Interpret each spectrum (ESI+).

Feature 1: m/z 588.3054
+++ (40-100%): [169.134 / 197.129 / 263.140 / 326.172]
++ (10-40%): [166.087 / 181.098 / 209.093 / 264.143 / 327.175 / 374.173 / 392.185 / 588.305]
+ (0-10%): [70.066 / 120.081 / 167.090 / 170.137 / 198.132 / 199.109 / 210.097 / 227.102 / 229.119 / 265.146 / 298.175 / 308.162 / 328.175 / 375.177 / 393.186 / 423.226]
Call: [M+H]+ of C29H41N5O8; probably CC(C)C(NC(=O)C1CCCN1)C(=O)NC(CCC(=O)O)C(=O)N1CCCC1C(=O)NC(Cc1ccccc1)C(=O)O or a near isomer. Likely class: Polypeptides. A better scan would help confirm this. Confidence 0.70. It comes off at 226 s.
Peak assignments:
  588.305 = C29H42N5O8+ precursor
  374.173 = C19H24N3O5+
  209.093 = C10H13N2O3+
  197.129 = C10H17N2O2+
  181.098 = C9H13N2O2+
  169.134 = C9H17N2O+
  166.087 = C9H12NO2+
  120.081 = C8H10N+
  70.066 = C4H8N+
Possible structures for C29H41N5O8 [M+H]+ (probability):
  0.70 CC(C)C(NC(=O)C1CCCN1)C(=O)NC(CCC(=O)O)C(=O)N1CCCC1C(=O)NC(Cc1ccccc1)C(=O)O
  0.30 not listed

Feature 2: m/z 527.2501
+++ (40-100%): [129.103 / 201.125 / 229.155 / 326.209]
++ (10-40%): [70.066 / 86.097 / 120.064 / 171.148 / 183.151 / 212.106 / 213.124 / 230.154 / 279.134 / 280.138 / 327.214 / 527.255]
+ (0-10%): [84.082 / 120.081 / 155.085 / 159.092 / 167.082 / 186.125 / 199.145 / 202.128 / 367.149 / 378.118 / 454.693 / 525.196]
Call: Small ions: 120.064 C4H10NO3+, 86.097 C5H12N+, 84.082 C5H10N+, 70.066 C4H8N+. No formula scored well. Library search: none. It comes off at 226 s.

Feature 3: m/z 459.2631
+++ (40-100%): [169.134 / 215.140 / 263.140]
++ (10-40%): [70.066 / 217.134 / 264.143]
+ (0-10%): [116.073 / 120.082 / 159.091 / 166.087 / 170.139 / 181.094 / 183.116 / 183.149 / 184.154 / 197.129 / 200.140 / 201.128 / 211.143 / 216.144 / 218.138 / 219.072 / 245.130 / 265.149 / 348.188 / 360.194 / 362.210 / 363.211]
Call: Ion C24H35N4O5+, likely [M+H]+ of C24H34N4O5; structure open. Likely class: Polypeptides. A better scan would help confirm this. Confidence 0.85. It comes off at 229 s.
Peak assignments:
  217.134 = C13H17N2O+
  215.140 = C10H19N2O3+
  197.129 = C10H17N2O2+
  169.134 = C9H17N2O+
  120.082 = C8H10N+
  70.066 = C4H8N+
Possible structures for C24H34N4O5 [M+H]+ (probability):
  0.12 CC(C)C(N)C(=O)N1CCCC1C(=O)N1CCCC1C(=O)NC(Cc1ccccc1)C(=O)O (in silico)
  0.88 not listed

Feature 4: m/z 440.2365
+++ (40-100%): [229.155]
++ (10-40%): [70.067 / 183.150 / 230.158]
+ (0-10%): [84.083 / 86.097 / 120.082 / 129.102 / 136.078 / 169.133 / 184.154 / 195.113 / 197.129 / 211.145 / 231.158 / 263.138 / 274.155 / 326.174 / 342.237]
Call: Small ions: 70.067 C4H8N+. Candidate ion formulas, none certain: C25H34N3O2S+ (91% of fragment height). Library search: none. It comes off at 230 s.

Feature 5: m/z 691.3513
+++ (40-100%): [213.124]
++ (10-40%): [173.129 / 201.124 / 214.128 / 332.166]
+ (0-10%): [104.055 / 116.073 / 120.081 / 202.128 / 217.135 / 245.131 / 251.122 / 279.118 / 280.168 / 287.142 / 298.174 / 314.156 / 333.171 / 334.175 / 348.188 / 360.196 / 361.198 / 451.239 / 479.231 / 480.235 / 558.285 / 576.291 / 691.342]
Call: Ion C33H51N6O8S+, likely [M+H]+ of C33H50N6O8S; structure open. Likely class: Polypeptides. Confidence 0.88. It comes off at 239 s.
Peak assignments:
  691.342 = C33H51N6O8S+ precursor
  213.124 = C10H17N2O3+
  201.124 = C9H17N2O3+
  173.129 = C8H17N2O2+
Possible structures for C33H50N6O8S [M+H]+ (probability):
  0.15 CSCCC(NC(=O)C(NC(=O)C(N)C(C)O)C(C)C)C(=O)NC(Cc1ccccc1)C(=O)N1CCCC1C(=O)N1CCCC1C(=O)O (in silico)
  0.85 not listed

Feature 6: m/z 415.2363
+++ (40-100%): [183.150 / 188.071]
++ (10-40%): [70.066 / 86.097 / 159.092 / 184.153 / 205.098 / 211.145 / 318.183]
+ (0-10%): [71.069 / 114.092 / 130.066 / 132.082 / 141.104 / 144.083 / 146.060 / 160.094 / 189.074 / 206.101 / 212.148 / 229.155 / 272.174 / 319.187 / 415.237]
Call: [M+H]+ of C22H30N4O4; a weak lead is CC(C)CC(NC(=O)C1CCCN1)C(=O)NC(Cc1c[nH]c2ccccc12)C(=O)O or something close to it. Likely class: Carboxylic acids and derivatives. Confidence 0.52. It comes off at 242 s.
Peak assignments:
  415.237 = C22H31N4O4+ precursor
  318.183 = C17H24N3O3+
  211.145 = C11H19N2O2+
  205.098 = C11H13N2O2+
  188.071 = C11H10NO2+
  183.150 = C10H19N2O+
  159.092 = C10H11N2+
  146.060 = C9H8NO+
  86.097 = C5H12N+
  70.066 = C4H8N+
Possible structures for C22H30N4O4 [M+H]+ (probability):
  0.27 CC(C)CC(NC(=O)C1CCCN1)C(=O)NC(Cc1c[nH]c2ccccc12)C(=O)O
  0.20 CCC(C)C(NC(=O)C1CCCN1)C(=O)NC(Cc1c[nH]c2ccccc12)C(=O)O
  0.53 not listed

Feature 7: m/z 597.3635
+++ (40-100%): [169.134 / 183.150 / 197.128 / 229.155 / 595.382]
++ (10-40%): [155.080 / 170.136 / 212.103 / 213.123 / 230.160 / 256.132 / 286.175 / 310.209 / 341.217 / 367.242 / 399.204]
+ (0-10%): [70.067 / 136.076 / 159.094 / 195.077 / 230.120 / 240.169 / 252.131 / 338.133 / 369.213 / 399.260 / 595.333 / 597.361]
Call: Ion formula probably C28H49N6O8+. A better scan would help confirm this. Confidence 0.73. It comes off at 243 s.
Peak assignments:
  597.361 = C28H49N6O8+ precursor
  399.204 = C20H31O8+
  252.131 = C7H18N5O5+
  229.155 = C11H21N2O3+
  213.123 = C10H17N2O3+
  212.103 = C9H14N3O3+
  197.128 = C10H17N2O2+
  195.077 = C9H11N2O3+
  183.150 = C10H19N2O+
  169.134 = C9H17N2O+
  155.080 = C7H11N2O2+
  136.076 = C8H10NO+
  70.067 = C4H8N+

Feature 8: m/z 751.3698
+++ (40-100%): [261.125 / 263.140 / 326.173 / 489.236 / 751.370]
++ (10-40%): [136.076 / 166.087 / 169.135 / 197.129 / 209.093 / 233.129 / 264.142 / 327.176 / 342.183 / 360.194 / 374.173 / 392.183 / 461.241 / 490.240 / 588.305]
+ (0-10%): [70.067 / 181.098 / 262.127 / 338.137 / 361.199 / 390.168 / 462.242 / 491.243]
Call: [M+H]+ of C38H50N6O10; probably CC(C)C(NC(=O)C1CCCN1C(=O)C(N)Cc1ccc(O)cc1)C(=O)NC(CCC(=O)O)C(=O)N1CCCC1C(=O)NC(Cc1ccccc1)C(=O)O or a near isomer. Likely class: Carboxylic acids and derivatives. Confidence 0.78. It comes off at 245 s.
Peak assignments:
  751.370 = C38H51N6O10+ precursor
  233.129 = C13H17N2O2+
  209.093 = C10H13N2O3+
  197.129 = C10H17N2O2+
  181.098 = C9H13N2O2+
  169.135 = C9H17N2O+
  166.087 = C9H12NO2+
  136.076 = C8H10NO+
Possible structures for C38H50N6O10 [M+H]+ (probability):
  0.78 CC(C)C(NC(=O)C1CCCN1C(=O)C(N)Cc1ccc(O)cc1)C(=O)NC(CCC(=O)O)C(=O)N1CCCC1C(=O)NC(Cc1ccccc1)C(=O)O
  0.22 not listed

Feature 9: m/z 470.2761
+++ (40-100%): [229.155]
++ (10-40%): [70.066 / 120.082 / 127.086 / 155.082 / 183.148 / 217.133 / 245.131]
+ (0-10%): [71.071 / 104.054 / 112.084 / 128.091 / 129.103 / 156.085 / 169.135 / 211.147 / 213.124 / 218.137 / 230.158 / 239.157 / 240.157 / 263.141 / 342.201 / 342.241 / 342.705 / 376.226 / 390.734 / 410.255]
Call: Ion formula probably C24H40NO8+. This ion alone may not settle the call. Some main peaks are unassigned, so the spectrum may be mixed. It comes off at 247 s.

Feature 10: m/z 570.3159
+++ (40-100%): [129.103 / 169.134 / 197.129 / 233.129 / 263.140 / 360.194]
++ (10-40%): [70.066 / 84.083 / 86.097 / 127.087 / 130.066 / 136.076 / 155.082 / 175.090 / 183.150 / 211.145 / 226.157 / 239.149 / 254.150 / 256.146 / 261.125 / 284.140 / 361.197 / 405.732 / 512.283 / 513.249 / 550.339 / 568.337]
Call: Small ions: 86.097 C5H12N+, 70.066 C4H8N+. No formula scored well. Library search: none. It comes off at 250 s.

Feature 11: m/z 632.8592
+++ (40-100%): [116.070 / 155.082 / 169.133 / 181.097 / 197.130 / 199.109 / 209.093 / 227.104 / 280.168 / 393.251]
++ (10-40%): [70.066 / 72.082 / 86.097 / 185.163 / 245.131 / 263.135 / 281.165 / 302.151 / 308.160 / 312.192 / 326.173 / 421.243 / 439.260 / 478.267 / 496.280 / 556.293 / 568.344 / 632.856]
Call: Small ions: 116.070 C5H10NO2+, 86.097 C5H12N+, 72.082 C4H10N+, 70.066 C4H8N+. No formula scored well. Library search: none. It comes off at 255 s.

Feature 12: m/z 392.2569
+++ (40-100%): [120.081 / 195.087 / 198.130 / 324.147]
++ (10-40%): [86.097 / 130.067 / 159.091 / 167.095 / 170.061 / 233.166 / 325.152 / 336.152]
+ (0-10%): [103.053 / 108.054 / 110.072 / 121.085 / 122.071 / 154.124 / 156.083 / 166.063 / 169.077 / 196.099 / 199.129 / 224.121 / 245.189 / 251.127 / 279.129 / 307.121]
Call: [M+H]+ of C21H33N3O4; a weak lead is Phe-Leu-Ile, CCC(C)C(NC(=O)C(CC(C)C)NC(=O)C(N)Cc1ccccc1)C(=O)O or something close to it. Likely class: Polypeptides. A better scan would help confirm this. Confidence 0.52. It comes off at 258 s.
Peak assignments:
  251.127 = C14H19O4+
  233.166 = C14H21N2O+
  198.130 = C14H16N+
  196.099 = C10H14NO3+
  170.061 = C11H8NO+
  169.077 = C11H9N2+
  159.091 = C10H11N2+
  154.124 = C9H16NO+
  130.067 = C9H8N+
  122.071 = C6H8N3+
  120.081 = C8H10N+
  110.072 = C5H8N3+
  108.054 = C5H6N3+
  103.053 = C8H7+
  86.097 = C5H12N+

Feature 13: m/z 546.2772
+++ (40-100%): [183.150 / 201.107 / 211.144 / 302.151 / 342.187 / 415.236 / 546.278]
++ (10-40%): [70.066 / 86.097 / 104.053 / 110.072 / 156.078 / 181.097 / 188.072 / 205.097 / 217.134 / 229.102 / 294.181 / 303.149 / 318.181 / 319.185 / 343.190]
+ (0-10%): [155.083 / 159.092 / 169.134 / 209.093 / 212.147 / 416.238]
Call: Ion C27H40N5O5S+, likely [M+H]+ of C27H39N5O5S; structure open. A better scan would help confirm this. Confidence 0.79. It comes off at 262 s.
Peak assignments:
  546.278 = C27H40N5O5S+ precursor
  217.134 = C13H17N2O+
  211.144 = C11H19N2O2+
  209.093 = C10H13N2O3+
  205.097 = C11H13N2O2+
  201.107 = C9H17N2OS+
  183.150 = C10H19N2O+
  181.097 = C9H13N2O2+
  169.134 = C9H17N2O+
  159.092 = C10H11N2+
  156.078 = C6H10N3O2+
  155.083 = C7H11N2O2+
  110.072 = C5H8N3+
  104.053 = C4H10NS+
  86.097 = C5H12N+
  70.066 = C4H8N+
Possible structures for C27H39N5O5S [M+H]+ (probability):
  0.06 CSCCC(N)C(=O)N1CCCC1C(=O)NC(CC(C)C)C(=O)NC(Cc1c[nH]c2ccccc12)C(=O)O (in silico)
  0.04 CCC(C)C(NC(=O)C1CCCN1C(=O)C(N)CCSC)C(=O)NC(Cc1c[nH]c2ccccc12)C(=O)O (in silico)
  0.90 not listed

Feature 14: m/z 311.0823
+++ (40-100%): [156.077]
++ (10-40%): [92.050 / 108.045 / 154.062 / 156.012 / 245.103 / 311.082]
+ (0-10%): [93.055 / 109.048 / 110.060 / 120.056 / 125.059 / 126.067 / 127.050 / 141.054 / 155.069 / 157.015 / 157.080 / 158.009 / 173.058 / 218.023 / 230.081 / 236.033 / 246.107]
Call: [M+H]+ of C12H14N4O4S, probably Sulfadimethoxine, COc1cc(NS(=O)(=O)c2ccc(N)cc2)nc(OC)n1. Likely class: Benzene and substituted derivatives. Confidence 0.79. It comes off at 263 s.
Peak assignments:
  311.082 = C12H15N4O4S+ precursor
  245.103 = C12H13N4O2+
  218.023 = C6H8N3O4S+
  156.077 = C6H10N3O2+
  156.012 = C6H6NO2S+
  155.069 = C8H11O3+
  154.062 = C6H8N3O2+
  141.054 = C7H9O3+
  108.045 = C6H6NO+
  92.050 = C6H6N+
Possible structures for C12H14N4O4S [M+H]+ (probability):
  0.79 Sulfadimethoxine, COc1cc(NS(=O)(=O)c2ccc(N)cc2)nc(OC)n1
  0.09 sulphamoprine, COc1cc(OC)nc(NS(=O)(=O)c2ccc(N)cc2)n1
  0.05 Sulfadoxine, COc1ncnc(NS(=O)(=O)c2ccc(N)cc2)c1OC
  0.07 not listed

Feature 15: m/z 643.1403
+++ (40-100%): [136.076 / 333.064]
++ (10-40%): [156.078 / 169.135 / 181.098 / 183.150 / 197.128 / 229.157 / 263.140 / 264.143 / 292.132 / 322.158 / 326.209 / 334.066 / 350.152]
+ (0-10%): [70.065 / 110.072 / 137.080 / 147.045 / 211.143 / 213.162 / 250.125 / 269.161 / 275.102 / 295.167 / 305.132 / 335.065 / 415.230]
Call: Ion formula probably C24H28N8NaO8S2+. A better scan would help confirm this. Confidence 0.77. It comes off at 264 s.
Peak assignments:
  183.150 = C10H19N2O+
  169.135 = C9H17N2O+
  136.076 = C8H10NO+
  110.072 = C5H8N3+
  70.065 = C4H8N+

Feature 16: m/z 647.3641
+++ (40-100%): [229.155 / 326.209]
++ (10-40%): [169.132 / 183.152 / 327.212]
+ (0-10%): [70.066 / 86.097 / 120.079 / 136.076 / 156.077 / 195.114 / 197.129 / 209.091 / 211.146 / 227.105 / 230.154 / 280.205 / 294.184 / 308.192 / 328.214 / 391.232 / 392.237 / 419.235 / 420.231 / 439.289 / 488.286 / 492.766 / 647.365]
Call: Small ions: 86.097 C5H12N+, 70.066 C4H8N+. No formula scored well. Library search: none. It comes off at 268 s.

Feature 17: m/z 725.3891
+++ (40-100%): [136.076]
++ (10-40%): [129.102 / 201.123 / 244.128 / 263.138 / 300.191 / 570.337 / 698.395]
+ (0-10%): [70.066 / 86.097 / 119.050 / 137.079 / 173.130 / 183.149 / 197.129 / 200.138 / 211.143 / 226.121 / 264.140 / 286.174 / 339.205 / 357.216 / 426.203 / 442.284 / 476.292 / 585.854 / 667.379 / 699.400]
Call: Ion C37H53N6O9+, likely [M+H]+ of C37H52N6O9; structure open. Likely class: Carboxylic acids and derivatives. A better scan would help confirm this. Confidence 0.86. It comes off at 269 s.
Peak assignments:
  667.379 = C35H51N6O7+
  300.191 = C14H26N3O4+
  263.138 = C14H19N2O3+
  244.128 = C10H18N3O4+
  226.121 = C15H16NO+
  211.143 = C11H19N2O2+
  201.123 = C9H17N2O3+
  200.138 = C9H18N3O2+
  197.129 = C10H17N2O2+
  183.149 = C10H19N2O+
  173.130 = C8H17N2O2+
  136.076 = C8H10NO+
  129.102 = C6H13N2O+
  119.050 = C8H7O+
  86.097 = C5H12N+
  70.066 = C4H8N+

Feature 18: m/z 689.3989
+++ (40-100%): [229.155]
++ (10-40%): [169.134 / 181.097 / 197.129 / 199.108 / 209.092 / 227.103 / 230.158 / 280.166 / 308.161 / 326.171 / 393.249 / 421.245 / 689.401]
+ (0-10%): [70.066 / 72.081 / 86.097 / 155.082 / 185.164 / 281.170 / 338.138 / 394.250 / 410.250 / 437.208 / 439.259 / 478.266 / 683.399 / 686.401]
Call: Small ions: 86.097 C5H12N+, 72.081 C4H10N+, 70.066 C4H8N+. No formula scored well. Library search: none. It comes off at 271 s.

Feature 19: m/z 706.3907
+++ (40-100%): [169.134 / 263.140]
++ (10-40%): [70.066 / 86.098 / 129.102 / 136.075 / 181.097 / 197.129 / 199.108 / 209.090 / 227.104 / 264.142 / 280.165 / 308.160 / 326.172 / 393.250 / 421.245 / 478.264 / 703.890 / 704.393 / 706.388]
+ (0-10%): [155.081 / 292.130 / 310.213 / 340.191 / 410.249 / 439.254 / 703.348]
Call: Small ions: 86.098 C5H12N+, 70.066 C4H8N+. No formula scored well. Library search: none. It comes off at 278 s.

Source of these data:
Source given for the study: food metagenome
Acquired on: maXis
Study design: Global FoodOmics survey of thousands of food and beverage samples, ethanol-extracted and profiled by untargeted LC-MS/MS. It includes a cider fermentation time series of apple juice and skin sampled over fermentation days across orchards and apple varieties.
Material: food
Extract: ethanol-water
Method: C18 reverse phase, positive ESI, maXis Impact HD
Dataset: GFOP - Food - Plate1-26;28
